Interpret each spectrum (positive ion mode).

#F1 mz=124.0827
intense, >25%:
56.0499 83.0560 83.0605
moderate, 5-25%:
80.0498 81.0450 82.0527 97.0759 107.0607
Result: No confident formula. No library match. Observed at 1215 s.

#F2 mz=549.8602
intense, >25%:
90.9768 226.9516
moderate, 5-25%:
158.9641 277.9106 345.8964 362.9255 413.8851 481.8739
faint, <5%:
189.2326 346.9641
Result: Reads as inorganic or metal-containing ion. Confidence 0.80. Observed at 1364 s.

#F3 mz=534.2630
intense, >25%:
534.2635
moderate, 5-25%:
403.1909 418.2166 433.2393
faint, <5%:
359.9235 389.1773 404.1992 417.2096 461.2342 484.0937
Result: Formula candidates: C27H40N3O6S+, score 0.20. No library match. Observed at 1280 s.

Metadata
Species: Camellia sinensis
MS platform: Thermo Q-Exactive Focus
Preparation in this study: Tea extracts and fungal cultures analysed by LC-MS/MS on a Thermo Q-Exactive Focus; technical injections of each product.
Material: dark tea leaves
Project: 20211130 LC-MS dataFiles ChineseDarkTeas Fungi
